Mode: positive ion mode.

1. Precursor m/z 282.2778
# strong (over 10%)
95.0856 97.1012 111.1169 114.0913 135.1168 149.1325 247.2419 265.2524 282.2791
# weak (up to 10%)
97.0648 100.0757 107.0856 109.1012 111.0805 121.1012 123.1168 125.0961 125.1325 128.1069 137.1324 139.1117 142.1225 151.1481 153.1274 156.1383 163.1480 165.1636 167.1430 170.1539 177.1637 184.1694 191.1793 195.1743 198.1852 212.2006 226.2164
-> Tentatively the lipid FA 18:1 amide (C18H35NO, [M+H]+). Estimated probability 0.50. It comes off at 69.6 min.
Peaks:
  282.2791: C18H36NO+ precursor
  265.2524: C18H33O+ (loss of NH3)
  247.2419: C18H31+ (loss of H2O + NH3)
  226.2164: C14H28NO+ (loss of C4H8)
  212.2006: C13H26NO+ (loss of C5H10)
  198.1852: C12H24NO+ (loss of C6H12)
  195.1743: C13H23O+ (loss of C5H13N)
  184.1694: C11H22NO+ (loss of C7H14)
  170.1539: C10H20NO+
  167.1430: C11H19O+
  165.1636: C12H21+
  156.1383: C9H18NO+
  153.1274: C10H17O+
  151.1481: C11H19+
  149.1325: C11H17+
  142.1225: C8H16NO+
  139.1117: C9H15O+
  137.1324: C10H17+
  135.1168: C10H15+
  128.1069: C7H14NO+
  125.1325: C9H17+
  125.0961: C8H13O+
  123.1168: C9H15+
  121.1012: C9H13+
  114.0913: C6H12NO+
  111.1169: C8H15+
  111.0805: C7H11O+
  109.1012: C8H13+
  107.0856: C8H11+
  100.0757: C5H10NO+
  97.1012: C7H13+
  97.0648: C6H9O+
  95.0856: C7H11+

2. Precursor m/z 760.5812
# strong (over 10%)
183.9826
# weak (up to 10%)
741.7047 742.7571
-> Ion formula probably C42H83NO8P+. This scan alone may not settle the call. Much of the strong signal is not assigned to this ion. It comes off at 69.7 min.

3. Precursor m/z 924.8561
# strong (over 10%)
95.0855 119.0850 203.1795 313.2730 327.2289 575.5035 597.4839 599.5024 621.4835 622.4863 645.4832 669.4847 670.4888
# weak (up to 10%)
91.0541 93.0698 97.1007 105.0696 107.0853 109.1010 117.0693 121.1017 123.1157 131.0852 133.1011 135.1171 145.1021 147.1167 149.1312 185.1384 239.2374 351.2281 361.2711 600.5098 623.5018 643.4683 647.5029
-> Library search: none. No confident formula. Small ions: 147.1167 C11H15+, 133.1011 C10H13+, 119.0850 C9H11+, 109.1010 C8H13+, 95.0855 C7H11+, 91.0541 C7H7+. It comes off at 69.7 min.

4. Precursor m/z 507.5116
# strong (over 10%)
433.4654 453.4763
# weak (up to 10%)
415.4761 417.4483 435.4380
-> Ion formula probably C34H67O2+. This scan alone may not settle the call. It comes off at 69.7 min.

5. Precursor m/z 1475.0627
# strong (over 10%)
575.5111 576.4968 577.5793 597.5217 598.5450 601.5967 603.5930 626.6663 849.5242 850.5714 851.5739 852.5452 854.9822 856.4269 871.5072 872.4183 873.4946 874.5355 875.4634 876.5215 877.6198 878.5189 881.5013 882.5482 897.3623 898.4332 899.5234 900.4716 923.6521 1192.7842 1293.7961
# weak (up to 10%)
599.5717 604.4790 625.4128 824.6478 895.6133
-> Ion formula probably C81H154NO17P2+. Much of the strong signal is not assigned to this ion. It comes off at 69.8 min.

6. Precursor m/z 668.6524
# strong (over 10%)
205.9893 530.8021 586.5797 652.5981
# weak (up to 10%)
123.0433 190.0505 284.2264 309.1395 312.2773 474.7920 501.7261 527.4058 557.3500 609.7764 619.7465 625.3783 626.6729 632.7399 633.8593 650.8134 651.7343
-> Likely inorganic or metal-containing ion. Estimated probability 0.65. It comes off at 70.2 min.

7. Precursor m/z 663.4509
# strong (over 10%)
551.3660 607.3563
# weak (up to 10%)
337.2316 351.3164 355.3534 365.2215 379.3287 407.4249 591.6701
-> The ion is C42H64O4P+. This scan alone may not settle the call. It comes off at 70.2 min.

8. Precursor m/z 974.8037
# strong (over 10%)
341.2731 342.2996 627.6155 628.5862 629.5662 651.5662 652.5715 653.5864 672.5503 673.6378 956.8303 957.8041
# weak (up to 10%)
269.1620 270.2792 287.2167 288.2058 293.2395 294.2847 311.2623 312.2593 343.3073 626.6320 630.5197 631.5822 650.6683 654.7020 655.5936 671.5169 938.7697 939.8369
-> Ion formula probably C63H106NO6+. What was isolated is the M+2 isotope of that ion. Estimated probability 0.52. It comes off at 70.3 min.

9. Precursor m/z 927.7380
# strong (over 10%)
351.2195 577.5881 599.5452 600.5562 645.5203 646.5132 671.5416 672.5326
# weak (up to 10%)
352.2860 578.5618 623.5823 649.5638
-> The ion is C59H100NaO6+. Class: Glycerolipids. This scan alone may not settle the call. Estimated probability 0.96. It comes off at 70.3 min.
Peaks:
  671.5416: C46H71O3+
  645.5203: C42H70NaO3+

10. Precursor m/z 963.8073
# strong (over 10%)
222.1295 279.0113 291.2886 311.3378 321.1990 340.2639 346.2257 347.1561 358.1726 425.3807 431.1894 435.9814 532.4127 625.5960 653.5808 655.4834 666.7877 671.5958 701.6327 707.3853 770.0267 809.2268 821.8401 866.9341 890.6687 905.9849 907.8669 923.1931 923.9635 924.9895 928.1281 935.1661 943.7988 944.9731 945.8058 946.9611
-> Ion formula probably C61H107N2O6+. This ion alone may not settle the call. It comes off at 70.3 min.

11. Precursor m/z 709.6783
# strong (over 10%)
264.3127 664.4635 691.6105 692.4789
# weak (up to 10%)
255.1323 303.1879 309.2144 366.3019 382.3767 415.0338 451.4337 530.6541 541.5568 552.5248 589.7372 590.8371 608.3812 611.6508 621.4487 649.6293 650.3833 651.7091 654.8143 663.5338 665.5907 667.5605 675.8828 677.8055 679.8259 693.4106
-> Ion formula probably C44H89N2O4+. This ion alone may not settle the call. Much of the strong signal is not assigned to this ion. It comes off at 70.3 min.

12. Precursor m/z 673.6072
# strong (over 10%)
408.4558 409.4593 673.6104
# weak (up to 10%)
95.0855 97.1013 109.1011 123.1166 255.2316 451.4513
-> Ion formula probably C42H82NaO4+. This ion alone may not settle the call. It comes off at 70.4 min.

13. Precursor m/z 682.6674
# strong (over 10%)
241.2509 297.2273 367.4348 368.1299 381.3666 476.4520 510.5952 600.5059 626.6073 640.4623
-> Ion formula probably C43H88NO4+. This scan alone may not settle the call. It comes off at 70.7 min.

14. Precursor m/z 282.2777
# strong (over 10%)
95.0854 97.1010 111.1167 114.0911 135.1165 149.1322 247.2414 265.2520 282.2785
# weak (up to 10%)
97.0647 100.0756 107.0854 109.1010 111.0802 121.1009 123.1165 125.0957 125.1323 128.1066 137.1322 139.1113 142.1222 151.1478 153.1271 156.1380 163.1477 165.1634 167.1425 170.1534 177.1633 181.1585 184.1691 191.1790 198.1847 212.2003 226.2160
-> Tentatively the lipid FA 18:1 amide (C18H35NO, [M+H]+). Estimated probability 0.51. It comes off at 70.7 min.
Peaks:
  282.2785: C18H36NO+ precursor
  265.2520: C18H33O+ (loss of NH3)
  247.2414: C18H31+ (loss of H2O + NH3)
  226.2160: C14H28NO+ (loss of C4H8)
  212.2003: C13H26NO+ (loss of C5H10)
  198.1847: C12H24NO+ (loss of C6H12)
  184.1691: C11H22NO+ (loss of C7H14)
  181.1585: C12H21O+
  170.1534: C10H20NO+
  167.1425: C11H19O+
  165.1634: C12H21+
  156.1380: C9H18NO+
  153.1271: C10H17O+
  151.1478: C11H19+
  149.1322: C11H17+
  142.1222: C8H16NO+
  139.1113: C9H15O+
  137.1322: C10H17+
  135.1165: C10H15+
  128.1066: C7H14NO+
  125.1323: C9H17+
  125.0957: C8H13O+
  123.1165: C9H15+
  121.1009: C9H13+
  114.0911: C6H12NO+
  111.1167: C8H15+
  111.0802: C7H11O+
  109.1010: C8H13+
  107.0854: C8H11+
  100.0756: C5H10NO+
  97.1010: C7H13+
  97.0647: C6H9O+
  95.0854: C7H11+

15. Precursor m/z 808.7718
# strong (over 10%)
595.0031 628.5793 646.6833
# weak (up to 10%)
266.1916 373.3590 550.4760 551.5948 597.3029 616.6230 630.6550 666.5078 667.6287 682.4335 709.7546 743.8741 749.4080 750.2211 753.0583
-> Ion formula probably C51H102NO5+. It comes off at 70.7 min.

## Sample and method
Sample origin: Mus musculus
Mass spectrometer: LTQ Orbitrap Velos
Study design: Lipidomics of C57BL/6J mouse cortex after infection with wild-type West Nile virus, an E218A mutant, or mock inoculation with PBS. Samples were collected at 1, 2, 4 and 6 days after infection with 5 mice per group.
Preparation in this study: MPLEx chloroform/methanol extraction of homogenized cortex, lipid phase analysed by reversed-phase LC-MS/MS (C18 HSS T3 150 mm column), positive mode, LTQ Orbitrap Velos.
This injection: strain: C57BL/6J; treatment: mock (PBS); time: 1 days; method: LC-MS/MS lipidomics, positive mode, C18 150 mm; material: brain cortex; extract: MPLEx chloroform/methanol, lipid phase
Study: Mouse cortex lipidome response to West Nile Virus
Tags: omics, lipidomics, WNV
